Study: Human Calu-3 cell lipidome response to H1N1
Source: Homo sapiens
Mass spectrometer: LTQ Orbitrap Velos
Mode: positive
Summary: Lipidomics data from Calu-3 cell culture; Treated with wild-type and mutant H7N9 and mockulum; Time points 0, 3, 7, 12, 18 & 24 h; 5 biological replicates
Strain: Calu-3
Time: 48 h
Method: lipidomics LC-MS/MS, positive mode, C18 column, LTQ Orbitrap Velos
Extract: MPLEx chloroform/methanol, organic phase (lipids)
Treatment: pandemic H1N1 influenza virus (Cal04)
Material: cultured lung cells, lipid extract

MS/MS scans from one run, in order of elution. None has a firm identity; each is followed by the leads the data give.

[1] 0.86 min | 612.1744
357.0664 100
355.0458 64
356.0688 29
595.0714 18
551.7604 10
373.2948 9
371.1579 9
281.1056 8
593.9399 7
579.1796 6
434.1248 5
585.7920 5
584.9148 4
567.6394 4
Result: Candidate ion formulas, none certain: C30H30NO13+ (score 0.11, explains 51%). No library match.

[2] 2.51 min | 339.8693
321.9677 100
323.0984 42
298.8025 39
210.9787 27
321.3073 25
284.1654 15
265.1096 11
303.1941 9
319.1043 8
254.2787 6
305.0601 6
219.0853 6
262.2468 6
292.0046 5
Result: Reads as inorganic or metal-containing ion. This scan alone may not settle the call.

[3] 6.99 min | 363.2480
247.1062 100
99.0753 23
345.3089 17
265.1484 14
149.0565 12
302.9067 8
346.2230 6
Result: Candidate ion formulas, none certain: C17H35N2O6+ (score 0.59, explains 40%). If C17H35N2O6+: fragment formulas: 346.2230 C17H32NO6+, 149.0565 C4H9N2O4+. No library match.

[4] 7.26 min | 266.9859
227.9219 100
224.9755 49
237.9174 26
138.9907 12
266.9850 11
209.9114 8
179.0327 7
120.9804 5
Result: Reads as inorganic or metal-containing ion.

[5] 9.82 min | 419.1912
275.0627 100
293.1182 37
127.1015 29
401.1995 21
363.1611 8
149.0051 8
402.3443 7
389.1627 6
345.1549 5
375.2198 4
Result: Candidate ion formulas, none certain: C15H30F3N4O4S+ (score 0.11, explains 45%). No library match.

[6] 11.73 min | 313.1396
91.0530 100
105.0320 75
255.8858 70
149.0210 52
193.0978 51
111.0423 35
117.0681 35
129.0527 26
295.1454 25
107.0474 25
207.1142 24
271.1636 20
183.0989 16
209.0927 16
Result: Formula: undetermined. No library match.

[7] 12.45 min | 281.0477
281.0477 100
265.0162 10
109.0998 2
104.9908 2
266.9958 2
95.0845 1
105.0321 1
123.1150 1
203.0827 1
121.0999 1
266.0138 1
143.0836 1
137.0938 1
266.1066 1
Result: Formula: undetermined. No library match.

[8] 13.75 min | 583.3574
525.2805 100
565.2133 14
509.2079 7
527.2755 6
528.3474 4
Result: Candidate ion formulas, none certain: C30H51N2O9+ (score 0.21, explains 26%); C34H51N2O4S+ (score 0.17, explains 30%). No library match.

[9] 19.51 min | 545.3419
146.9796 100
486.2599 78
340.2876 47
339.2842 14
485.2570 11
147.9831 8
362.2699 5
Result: Ion formula C26H52NNaO7P+; adduct and structure open. The selected precursor is its M+1 isotope peak.

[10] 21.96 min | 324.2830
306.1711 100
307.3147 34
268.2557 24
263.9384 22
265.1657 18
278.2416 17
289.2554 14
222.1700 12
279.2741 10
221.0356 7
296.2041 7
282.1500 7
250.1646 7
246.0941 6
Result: Neutral losses: C2H6O to 278.2416. Formula: undetermined. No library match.

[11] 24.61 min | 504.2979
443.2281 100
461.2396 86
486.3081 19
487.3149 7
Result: Candidate ion formulas, none certain: C28H42NO7+ (score 0.09, explains 68%). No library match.

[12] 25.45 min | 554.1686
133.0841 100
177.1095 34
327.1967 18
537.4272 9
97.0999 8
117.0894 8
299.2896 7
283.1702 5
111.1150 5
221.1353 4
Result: Formula: undetermined. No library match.

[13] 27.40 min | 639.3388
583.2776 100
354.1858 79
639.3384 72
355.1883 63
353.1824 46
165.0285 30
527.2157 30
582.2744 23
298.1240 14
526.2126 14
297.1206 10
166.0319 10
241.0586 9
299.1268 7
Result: Neutral losses: C4H8 to 583.2776. By mass alone: 165.0285 C7H5N2O3+. Formula: undetermined. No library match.

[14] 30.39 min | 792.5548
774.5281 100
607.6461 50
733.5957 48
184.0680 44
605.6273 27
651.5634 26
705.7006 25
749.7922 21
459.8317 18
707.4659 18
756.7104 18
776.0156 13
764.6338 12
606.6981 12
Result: Ion formula probably C45H79NO8P+. Some main peaks are unassigned, so the spectrum may be mixed.

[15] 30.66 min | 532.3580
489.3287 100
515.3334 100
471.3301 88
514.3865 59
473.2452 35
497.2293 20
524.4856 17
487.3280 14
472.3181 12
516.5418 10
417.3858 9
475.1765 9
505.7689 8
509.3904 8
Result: Neutral losses: NH3 to 515.3334. Candidate ion formulas, none certain: C26H50N3O8+ (score 0.69, explains 38%). If right, neutral C26H46N2O8, [M+NH4]+. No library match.

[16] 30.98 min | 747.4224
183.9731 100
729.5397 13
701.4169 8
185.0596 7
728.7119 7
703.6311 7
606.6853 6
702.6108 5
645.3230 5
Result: Candidate ion formulas, none certain: C43H59N2O9+ (score 0.13, explains 54%). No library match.

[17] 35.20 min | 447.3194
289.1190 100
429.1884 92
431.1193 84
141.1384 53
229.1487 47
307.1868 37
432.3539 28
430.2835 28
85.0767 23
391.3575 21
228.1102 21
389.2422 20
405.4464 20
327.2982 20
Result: By mass alone: 141.1384 C8H17N2+, 85.0767 C4H9N2+. Formula: undetermined. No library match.

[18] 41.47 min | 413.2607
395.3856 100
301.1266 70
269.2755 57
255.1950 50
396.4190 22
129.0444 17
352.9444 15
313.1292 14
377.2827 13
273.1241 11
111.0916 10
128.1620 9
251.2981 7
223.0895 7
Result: Neutral losses: HCl to 377.2827. By mass alone: 129.0444 C8H5N2+, 111.0916 C6H11N2+. Formula: undetermined. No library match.

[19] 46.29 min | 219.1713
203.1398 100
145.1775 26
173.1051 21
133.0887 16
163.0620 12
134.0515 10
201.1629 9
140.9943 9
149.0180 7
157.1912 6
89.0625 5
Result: Candidate ion formulas, none certain: C10H23N2O3+ (score 0.28, explains 42%). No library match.

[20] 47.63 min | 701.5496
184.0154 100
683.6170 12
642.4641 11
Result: Candidate ion formulas, none certain: C47H73O4+ (score 0.27, explains 64%). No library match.

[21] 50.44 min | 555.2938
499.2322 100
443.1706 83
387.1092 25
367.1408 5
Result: Neutral losses: C4H8 to 499.2322. Candidate ion formulas, none certain: C32H43O8+ (score 0.39, explains 93%). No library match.

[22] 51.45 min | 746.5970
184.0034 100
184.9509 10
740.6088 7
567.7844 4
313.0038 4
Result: Candidate ion formulas, none certain: C42H86NO5P2+ (score 0.15, explains 80%). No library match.

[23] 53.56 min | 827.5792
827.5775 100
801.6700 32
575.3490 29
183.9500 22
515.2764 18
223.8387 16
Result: Ion formula probably C46H84O10P+.

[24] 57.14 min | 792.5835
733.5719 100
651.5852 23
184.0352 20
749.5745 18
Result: Ion formula probably C44H84NNaO7P+. Another ion of the same compound would help confirm this.

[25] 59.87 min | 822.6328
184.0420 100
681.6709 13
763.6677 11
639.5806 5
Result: Ion formula probably C48H89NO7P+. This scan alone may not settle the call.

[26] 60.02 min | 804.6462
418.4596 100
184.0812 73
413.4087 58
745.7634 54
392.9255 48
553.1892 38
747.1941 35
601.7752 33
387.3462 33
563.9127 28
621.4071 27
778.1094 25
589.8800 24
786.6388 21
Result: Ion formula probably C45H91NO8P+. This scan alone may not settle the call. Some main peaks are unassigned, so the spectrum may be mixed.

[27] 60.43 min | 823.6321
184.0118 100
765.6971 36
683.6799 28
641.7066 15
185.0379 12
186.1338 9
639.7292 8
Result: Ion formula probably C47H88N2O7P+. Another ion of the same compound would help confirm this.

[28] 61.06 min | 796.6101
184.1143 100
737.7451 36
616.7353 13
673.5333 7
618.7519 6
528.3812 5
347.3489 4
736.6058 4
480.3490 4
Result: Ion formula probably C44H86NNaO7P+. The selected precursor is its M+2 isotope peak.

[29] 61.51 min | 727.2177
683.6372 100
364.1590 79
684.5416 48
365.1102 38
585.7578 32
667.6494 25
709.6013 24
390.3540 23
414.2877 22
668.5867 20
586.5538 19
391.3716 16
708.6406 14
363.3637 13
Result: Ion formula probably C31H39N2O18+. Another ion of the same compound would help confirm this. Some main peaks are unassigned, so the spectrum may be mixed.
